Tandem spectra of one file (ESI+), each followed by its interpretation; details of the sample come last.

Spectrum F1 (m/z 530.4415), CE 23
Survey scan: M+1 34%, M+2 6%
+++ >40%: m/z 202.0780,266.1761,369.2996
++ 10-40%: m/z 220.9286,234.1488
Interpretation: Best ion formula, uncertain: C30H60NO6+. Retention 13.9 min.

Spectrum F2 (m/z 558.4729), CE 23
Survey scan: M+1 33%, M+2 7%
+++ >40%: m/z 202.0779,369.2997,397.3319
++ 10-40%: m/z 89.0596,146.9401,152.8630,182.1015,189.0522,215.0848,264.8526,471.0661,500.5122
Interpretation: C32H64NO6+; most likely C32H60O6 as [M+NH4]+. No structure assigned. Estimated probability 0.95. Retention 14.0 min.
Assigned peaks: 397.3319 C24H45O4+ | 369.2997 C22H41O4+ | 182.1015 C6H16NO5+
Structure candidates for C32H60O6 [M+NH4]+, most likely first: 0.08 2,2-bis(octanoyloxymethyl)butyl decanoate, CCCCCCCCCC(=O)OCC(CC)(COC(=O)CCCCCCC)COC(=O)CCCCCCC | 0.92 something else

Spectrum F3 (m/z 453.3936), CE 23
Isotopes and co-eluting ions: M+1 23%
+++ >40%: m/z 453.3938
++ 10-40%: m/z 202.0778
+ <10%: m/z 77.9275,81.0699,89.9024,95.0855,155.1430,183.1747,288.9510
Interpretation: Ion formula C28H53O4+; adduct and structure open. A better scan would help confirm this. Retention 13.9 min.

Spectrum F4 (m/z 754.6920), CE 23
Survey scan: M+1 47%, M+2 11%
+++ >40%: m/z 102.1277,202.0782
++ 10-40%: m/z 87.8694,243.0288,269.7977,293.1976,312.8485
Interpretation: Best ion formula, uncertain: C46H92NO6+. Retention 14.0 min.

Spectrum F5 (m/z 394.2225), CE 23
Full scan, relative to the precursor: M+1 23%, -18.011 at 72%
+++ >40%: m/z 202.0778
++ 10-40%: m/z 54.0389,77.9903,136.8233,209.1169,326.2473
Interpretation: Best ion formula, uncertain: C21H32NO6+. Another ion of the same compound would help confirm this. Estimated probability 0.74. Retention 13.8 min.
Assigned peaks: 209.1169 C12H17O3+

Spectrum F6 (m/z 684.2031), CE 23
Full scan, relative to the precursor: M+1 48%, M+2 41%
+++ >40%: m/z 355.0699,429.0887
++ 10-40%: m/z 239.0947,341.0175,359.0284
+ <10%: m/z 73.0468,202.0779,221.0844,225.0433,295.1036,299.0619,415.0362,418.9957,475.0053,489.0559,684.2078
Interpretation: Likely siloxane background ion. Estimated probability 0.95. Retention 14.0 min.

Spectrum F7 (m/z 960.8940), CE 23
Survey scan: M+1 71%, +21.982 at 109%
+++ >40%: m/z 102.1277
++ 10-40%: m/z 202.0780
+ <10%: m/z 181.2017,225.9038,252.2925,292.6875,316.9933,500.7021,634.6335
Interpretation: Ion formula C61H118NO6+; adduct and structure open. Class: Glycerolipids. A better scan would help confirm this. Estimated probability 0.94. Retention 13.9 min.

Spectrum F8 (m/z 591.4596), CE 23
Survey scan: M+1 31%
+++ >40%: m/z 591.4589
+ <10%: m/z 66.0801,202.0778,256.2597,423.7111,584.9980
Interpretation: Best ion formula, uncertain: C34H64NaO6+. A better scan would help confirm this. Retention 13.8 min.

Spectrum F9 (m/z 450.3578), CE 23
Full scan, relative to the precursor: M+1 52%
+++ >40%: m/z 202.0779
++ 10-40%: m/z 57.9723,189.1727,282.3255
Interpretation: Best ion formula, uncertain: C27H48NO4+. Retention 13.9 min.

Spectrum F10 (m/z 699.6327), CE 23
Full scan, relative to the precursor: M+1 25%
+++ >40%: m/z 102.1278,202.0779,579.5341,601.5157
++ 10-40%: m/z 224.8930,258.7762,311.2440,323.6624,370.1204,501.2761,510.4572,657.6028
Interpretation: Ion formula C42H84NO6+; adduct and structure open. What was isolated is the M+1 isotope of that ion. Retention 13.9 min.

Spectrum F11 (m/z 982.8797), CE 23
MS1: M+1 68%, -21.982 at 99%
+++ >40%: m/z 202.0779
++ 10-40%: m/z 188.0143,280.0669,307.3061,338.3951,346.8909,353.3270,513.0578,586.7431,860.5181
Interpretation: Best ion formula, uncertain: C63H116NO6+. Retention 13.9 min.

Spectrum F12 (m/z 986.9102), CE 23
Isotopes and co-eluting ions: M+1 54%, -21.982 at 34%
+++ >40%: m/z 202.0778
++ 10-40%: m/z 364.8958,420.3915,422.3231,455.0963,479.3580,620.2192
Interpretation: C63H120NO6+; most likely C63H116O6 as [M+NH4]+. No structure assigned. Retention 13.9 min.

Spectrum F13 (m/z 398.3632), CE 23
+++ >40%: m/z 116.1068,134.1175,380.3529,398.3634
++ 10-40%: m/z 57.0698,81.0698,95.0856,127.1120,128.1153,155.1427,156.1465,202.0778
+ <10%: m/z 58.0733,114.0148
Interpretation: Tentatively the lipid FA 18:1 amide of diisopropanolamine (C24H47NO3, [M+H]+). Estimated probability 0.58. The spectrum may be mixed. Retention 14.0 min.
Assigned peaks: 398.3634 C24H48NO3+ (precursor) | 380.3529 C24H46NO2+ | 155.1427 C10H19O+ | 134.1175 C6H16NO2+ | 127.1120 C8H15O+ | 116.1068 C6H14NO+ | 95.0856 C7H11+ | 81.0698 C6H9+ | 57.0698 C4H9+

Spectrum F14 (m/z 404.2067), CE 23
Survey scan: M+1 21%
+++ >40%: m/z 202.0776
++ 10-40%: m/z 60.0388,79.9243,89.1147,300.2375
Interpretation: Best ion formula, uncertain: C22H30NO6+. Estimated probability 0.60. Retention 13.9 min.
Structure candidates for C22H26O6 [M+NH4]+, most likely first: 0.30 Tofogliflozin, CCc1ccc(Cc2ccc3c(c2)C2(OC3)OC(CO)C(O)C(O)C2O)cc1 | 0.70 something else

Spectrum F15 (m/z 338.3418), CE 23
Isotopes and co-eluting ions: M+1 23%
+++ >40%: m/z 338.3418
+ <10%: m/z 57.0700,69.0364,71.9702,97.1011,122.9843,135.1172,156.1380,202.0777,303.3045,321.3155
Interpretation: Tentatively the lipid FA 22:1 amide (C22H43NO, [M+H]+). Estimated probability 0.52. Retention 13.8 min.
Assigned peaks: 338.3418 C22H44NO+ (precursor) | 321.3155 C22H41O+ | 303.3045 C22H39+ | 156.1380 C9H18NO+ | 135.1172 C10H15+ | 97.1011 C7H13+ | 57.0700 C4H9+

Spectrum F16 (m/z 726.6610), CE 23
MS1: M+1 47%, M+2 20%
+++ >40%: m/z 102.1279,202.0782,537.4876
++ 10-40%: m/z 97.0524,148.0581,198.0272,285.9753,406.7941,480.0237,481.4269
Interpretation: Ion formula C44H88NO6+; adduct and structure open. Retention 13.8 min.

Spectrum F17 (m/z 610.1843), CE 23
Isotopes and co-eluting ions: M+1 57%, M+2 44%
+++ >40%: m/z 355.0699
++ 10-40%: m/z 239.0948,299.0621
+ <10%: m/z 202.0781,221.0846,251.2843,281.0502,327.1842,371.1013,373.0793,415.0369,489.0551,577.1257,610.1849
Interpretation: Likely siloxane background ion. Estimated probability 0.95. Retention 13.8 min.

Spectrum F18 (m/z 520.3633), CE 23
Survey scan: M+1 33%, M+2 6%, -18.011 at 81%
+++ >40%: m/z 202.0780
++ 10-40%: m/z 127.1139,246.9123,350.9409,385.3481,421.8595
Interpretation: Candidate ion formulas, none certain: C30H50NO6+ (score 0.17, explains 32%). Retention 13.9 min.

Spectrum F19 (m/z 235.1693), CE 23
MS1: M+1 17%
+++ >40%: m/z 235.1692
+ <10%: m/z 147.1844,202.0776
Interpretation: Best ion formula, uncertain: C15H23O2+. A better scan would help confirm this. Retention 13.9 min.

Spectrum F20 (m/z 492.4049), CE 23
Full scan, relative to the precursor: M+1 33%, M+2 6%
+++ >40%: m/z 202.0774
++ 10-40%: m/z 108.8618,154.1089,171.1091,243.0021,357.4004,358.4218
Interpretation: Best ion formula, uncertain: C30H54NO4+. A better scan would help confirm this. Much of the strong signal is not assigned to this ion. Retention 13.9 min.

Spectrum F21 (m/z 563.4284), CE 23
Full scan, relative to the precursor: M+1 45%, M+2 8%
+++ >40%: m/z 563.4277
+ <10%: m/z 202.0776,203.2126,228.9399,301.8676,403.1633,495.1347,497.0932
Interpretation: Ion formula C32H60NaO6+; adduct and structure open. Another ion of the same compound would help confirm this. Retention 13.9 min.

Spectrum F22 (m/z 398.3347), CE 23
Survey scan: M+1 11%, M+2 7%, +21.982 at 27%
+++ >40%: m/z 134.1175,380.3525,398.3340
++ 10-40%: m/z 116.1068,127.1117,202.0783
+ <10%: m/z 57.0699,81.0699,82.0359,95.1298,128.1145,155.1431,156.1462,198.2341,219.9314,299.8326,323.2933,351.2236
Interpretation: Ion formula C24H45O4+; adduct and structure open. What was isolated is the M+1 isotope of that ion. Retention 13.9 min.

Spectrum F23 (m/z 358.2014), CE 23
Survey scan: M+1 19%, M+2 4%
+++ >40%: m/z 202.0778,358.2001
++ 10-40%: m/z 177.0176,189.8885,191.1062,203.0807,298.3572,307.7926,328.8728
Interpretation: Best ion formula, uncertain: C21H28NO4+. A better scan would help confirm this. Retention 13.8 min.

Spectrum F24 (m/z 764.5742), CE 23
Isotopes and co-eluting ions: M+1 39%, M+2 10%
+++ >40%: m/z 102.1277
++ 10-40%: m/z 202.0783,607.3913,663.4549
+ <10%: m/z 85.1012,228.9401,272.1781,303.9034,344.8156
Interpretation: No annotation. Retention 13.9 min.

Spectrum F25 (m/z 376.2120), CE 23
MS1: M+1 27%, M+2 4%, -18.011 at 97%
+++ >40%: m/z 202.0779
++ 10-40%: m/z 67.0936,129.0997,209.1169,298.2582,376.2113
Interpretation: Best ion formula, uncertain: C21H30NO5+. A better scan would help confirm this. Estimated probability 0.81. Retention 13.8 min.
Assigned peaks: 376.2113 C21H30NO5+ (precursor) | 209.1169 C12H17O3+

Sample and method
Organism: Homo sapiens
Acquired on: Thermo Orbitrap Exploris 240
Material: cultured fibroblast cells
Treatment: HCMV infection (TB40/E-GFP)
Strain: HFF-hTERT fibroblasts
Time: 24 hours post infection
Sample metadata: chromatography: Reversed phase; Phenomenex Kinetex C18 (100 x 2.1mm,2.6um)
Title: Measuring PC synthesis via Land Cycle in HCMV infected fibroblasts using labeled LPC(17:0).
